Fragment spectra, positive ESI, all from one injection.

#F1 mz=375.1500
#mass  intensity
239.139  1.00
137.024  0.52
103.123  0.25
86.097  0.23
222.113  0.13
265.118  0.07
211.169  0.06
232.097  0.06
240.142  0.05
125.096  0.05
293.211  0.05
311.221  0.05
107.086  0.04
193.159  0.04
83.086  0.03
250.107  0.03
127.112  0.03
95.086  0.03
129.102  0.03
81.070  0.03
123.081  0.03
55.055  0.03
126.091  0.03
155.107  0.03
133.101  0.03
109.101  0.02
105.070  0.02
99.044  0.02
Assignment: By mass alone: 103.123 C5H15N2+, 86.097 C5H12N+. Commonly read as 86.097 (leucine or isoleucine immonium), though other structures fit. Formula: undetermined. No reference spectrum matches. RT = 200 s

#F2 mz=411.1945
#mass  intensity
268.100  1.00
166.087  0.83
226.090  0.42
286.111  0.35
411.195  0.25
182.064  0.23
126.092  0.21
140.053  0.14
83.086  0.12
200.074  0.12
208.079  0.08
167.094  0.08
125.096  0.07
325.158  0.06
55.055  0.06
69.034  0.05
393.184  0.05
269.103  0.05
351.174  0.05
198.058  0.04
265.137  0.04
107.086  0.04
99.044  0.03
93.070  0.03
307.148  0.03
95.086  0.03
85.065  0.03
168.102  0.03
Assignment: Tentative composition C20H31N2O5S+. RT = 213 s.
Peak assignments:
- m/z 55.055 C4H7+
- m/z 69.034 C4H5O+
- m/z 83.086 C6H11+
- m/z 125.096 C8H13O+
- m/z 126.092 C7H12NO+
- m/z 140.053 C7H10NS+
- m/z 166.087 C9H12NO2+
- m/z 182.064 C9H12NOS+
- m/z 198.058 C9H12NO2S+
- m/z 200.074 C9H14NO2S+
- m/z 208.079 C11H14NOS+
- m/z 226.090 C11H16NO2S+
- m/z 268.100 C13H18NO3S+
- m/z 286.111 C13H20NO4S+
- m/z 325.158 C16H25N2O3S+
- m/z 351.174 C18H27N2O3S+
- m/z 393.184 C20H29N2O4S+
- m/z 411.195 C20H31N2O5S+ precursor

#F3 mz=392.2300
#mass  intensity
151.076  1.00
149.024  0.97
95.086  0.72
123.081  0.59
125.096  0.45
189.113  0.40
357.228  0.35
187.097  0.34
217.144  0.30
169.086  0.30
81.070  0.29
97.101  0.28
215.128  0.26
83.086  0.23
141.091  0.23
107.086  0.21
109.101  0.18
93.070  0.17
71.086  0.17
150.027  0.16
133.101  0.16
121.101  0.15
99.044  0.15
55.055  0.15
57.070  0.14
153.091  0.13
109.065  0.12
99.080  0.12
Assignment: By mass alone: 133.101 C10H13+, 109.101 C8H13+, 107.086 C8H11+, 97.101 C7H13+, 95.086 C7H11+, 93.070 C7H9+, 83.086 C6H11+, 81.070 C6H9+, 71.086 C5H11+, 57.070 C4H9+, 55.055 C4H7+. Formula: undetermined. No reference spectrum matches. RT = 219 s

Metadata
Sample origin: Homo sapiens
Instrument: Q Exactive
Preparation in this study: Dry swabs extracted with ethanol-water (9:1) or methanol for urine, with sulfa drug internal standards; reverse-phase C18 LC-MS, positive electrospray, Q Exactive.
Sample: clinical group: healthy; material: feces; extract: ethanol-water (9:1); method: C18 positive ESI, Q Exactive
Title: Amerindians UrbanizationGradient
Keywords: feces, urine, skin, urban
